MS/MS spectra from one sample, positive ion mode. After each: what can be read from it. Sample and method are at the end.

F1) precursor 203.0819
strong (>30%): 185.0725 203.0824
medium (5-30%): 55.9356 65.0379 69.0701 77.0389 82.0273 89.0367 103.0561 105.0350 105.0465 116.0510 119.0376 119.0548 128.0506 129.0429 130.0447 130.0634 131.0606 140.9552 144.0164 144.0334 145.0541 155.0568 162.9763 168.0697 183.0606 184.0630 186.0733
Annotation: The ion is C11H11N2O2+. It comes off at 12.4 min.

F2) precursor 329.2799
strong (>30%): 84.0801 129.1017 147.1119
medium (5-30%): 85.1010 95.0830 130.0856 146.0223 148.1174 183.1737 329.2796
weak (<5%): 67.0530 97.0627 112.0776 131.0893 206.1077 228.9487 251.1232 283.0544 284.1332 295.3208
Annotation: Ion C18H37N2O3+, likely [M+H]+ of C18H36N2O3; structure open. Likely class: Carboxylic acids and derivatives. This scan alone may not settle the call. It comes off at 12.4 min.
Assigned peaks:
- 84.0801 C5H10N+
- 85.1010 C6H13+
- 129.1017 C6H13N2O+
- 130.0856 C6H12NO2+
- 147.1119 C6H15N2O2+
- 183.1737 C12H23O+
- 329.2796 precursor
Ranked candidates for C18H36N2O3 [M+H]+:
- Lauroyl Lysine, CCCCCCCCCCCC(=O)NCCCCC(N)C(=O)O (0.29)
- Lys-C12:0, CCCCCCCCCCCC(=O)NC(CCCCN)C(=O)O (0.08)
- not listed (0.63)

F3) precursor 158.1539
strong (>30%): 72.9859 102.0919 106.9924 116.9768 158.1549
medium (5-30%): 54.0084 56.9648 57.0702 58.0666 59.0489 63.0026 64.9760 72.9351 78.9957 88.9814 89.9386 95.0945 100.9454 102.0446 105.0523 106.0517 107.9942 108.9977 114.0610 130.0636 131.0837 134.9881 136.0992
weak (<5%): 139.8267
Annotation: Ion formula probably C9H20NO+. Much of the strong signal is not assigned to this ion. It comes off at 12.5 min.

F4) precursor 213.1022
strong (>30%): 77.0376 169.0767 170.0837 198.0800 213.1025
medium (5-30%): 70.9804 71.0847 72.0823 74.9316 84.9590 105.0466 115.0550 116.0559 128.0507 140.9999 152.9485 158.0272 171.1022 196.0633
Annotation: [M+H]+ of C13H12N2O; a weak lead is Harmine, COc1ccc2c(c1)[nH]c1c(C)nccc12 or something close to it. It comes off at 12.5 min.

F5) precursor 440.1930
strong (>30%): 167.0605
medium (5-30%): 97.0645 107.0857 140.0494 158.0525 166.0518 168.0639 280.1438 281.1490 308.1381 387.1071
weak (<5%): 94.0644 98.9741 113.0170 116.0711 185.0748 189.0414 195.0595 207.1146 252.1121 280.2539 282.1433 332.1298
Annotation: Ion formula probably C22H26N5O5+. It comes off at 12.5 min.
Assigned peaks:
- 97.0645 C6H9O+
- 107.0857 C8H11+
- 116.0711 C5H10NO2+
- 140.0494 C10H6N+
- 167.0605 C11H7N2+
- 280.1438 C17H18N3O+
- 308.1381 C18H18N3O2+

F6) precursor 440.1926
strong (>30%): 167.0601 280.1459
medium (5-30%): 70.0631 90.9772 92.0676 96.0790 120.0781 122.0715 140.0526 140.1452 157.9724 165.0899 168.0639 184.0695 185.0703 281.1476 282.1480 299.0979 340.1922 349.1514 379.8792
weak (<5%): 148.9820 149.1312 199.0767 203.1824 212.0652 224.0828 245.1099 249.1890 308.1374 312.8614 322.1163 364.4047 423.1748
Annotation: Ion formula probably C22H26N5O5+. This scan alone may not settle the call. It comes off at 12.5 min.
Assigned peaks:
- 122.0715 C6H8N3+
- 167.0601 C11H7N2+
- 185.0703 C11H9N2O+
- 224.0828 C13H10N3O+
- 349.1514 C16H21N4O5+ loss of C6H5N

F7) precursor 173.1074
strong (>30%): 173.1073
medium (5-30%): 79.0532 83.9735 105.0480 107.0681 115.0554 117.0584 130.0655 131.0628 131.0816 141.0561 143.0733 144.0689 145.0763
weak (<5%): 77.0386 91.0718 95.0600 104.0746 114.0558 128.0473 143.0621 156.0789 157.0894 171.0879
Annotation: The ion is C11H13N2+. It comes off at 12.6 min.

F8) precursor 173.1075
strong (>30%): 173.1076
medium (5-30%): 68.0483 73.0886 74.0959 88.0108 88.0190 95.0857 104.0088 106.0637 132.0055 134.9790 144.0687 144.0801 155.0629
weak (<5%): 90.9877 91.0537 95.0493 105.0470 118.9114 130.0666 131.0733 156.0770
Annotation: Ion formula probably C11H13N2+. It comes off at 12.6 min.

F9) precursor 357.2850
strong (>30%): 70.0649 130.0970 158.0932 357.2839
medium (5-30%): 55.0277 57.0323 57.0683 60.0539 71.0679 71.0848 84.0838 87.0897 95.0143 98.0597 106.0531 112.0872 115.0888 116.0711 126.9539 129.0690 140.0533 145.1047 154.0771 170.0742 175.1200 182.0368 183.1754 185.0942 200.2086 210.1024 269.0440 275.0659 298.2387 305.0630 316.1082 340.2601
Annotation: [M+H]+ of C18H36N4O3; probably Arg-C12:0, CCCCCCCCCCCC(=O)NC(CCCNC(=N)N)C(=O)O or a near isomer. Likely class: Carboxylic acids and derivatives. It comes off at 12.6 min.
Assigned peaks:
- 70.0649 C4H8N+
- 71.0848 C5H11+
- 98.0597 C5H8NO+
- 112.0872 C5H10N3+
- 116.0711 C5H10NO2+
- 129.0690 C10H9+
- 130.0970 C5H12N3O+
- 158.0932 C6H12N3O2+
- 183.1754 C12H23O+
- 298.2387 C17H32NO3+ loss of CH5N3
- 340.2601 C18H34N3O3+ loss of NH3
- 357.2839 precursor
Ranked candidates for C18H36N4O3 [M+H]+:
- Arg-C12:0, CCCCCCCCCCCC(=O)NC(CCCNC(=N)N)C(=O)O (0.43)
- not listed (0.57)

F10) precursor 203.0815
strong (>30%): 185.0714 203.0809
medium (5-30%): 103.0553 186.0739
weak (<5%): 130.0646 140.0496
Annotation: [M+H]+ of C11H10N2O2, probably Vasicinone, O=c1c2ccccc2nc2n1CCC2O. Likely class: Diazanaphthalenes. This scan alone may not settle the call. It comes off at 12.6 min.
Assigned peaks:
- 103.0553 C8H7+
- 130.0646 C9H8N+ loss of C2H3NO2
- 185.0714 C11H9N2O+ loss of H2O
- 203.0809 precursor
Ranked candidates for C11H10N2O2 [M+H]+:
- Vasicinone, O=c1c2ccccc2nc2n1CCC2O (0.83)
- not listed (0.17)

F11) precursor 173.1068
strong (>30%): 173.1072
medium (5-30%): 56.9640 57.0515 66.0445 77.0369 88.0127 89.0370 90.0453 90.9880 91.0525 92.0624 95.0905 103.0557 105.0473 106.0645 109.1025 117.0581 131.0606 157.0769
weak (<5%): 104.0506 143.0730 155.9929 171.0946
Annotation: Ion formula probably C11H13N2+. It comes off at 12.7 min.

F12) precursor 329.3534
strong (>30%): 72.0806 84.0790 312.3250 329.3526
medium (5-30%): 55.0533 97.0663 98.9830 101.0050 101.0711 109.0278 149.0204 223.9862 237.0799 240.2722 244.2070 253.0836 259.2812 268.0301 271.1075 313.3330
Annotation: Fragments with one fitting formula: 101.0711 C4H9N2O+, 72.0806 C4H10N+. Formula: undetermined. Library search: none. It comes off at 12.7 min.

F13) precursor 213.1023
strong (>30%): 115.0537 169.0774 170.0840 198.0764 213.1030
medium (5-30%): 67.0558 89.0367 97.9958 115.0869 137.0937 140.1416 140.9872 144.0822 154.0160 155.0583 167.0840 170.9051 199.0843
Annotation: The ion is C13H13N2O+. This scan alone may not settle the call. It comes off at 12.7 min.

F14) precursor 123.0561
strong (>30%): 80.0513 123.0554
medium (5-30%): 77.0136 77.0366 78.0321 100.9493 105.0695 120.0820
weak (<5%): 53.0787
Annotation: Neutral losses: HNCO to 80.0513, C2H6O to 77.0136. Formula: undetermined. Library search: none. It comes off at 12.7 min.

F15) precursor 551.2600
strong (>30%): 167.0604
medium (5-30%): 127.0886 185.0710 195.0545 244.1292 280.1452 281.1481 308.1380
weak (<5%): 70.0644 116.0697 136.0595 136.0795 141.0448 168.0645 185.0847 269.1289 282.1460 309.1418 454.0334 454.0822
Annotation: Ion C28H35N6O6+, likely [M+H]+ of C28H34N6O6; structure open. Likely class: Carboxylic acids and derivatives. It comes off at 12.7 min.
Assigned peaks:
- 70.0644 C4H8N+
- 167.0604 C11H7N2+
- 185.0710 C11H9N2O+
- 195.0545 C12H7N2O+
- 244.1292 C10H18N3O4+
- 280.1452 C17H18N3O+

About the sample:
Species: Pseudomonas aeruginosa
Instrument: timsTOF Pro
Run details: extract: methanol; method: reversed-phase C18 LC-MS, ESI positive, timsTOF Pro; medium: LB medium; time: grown to OD600 about 2; material: bacterial cell pellet; strain: isolate ZG316717
Study: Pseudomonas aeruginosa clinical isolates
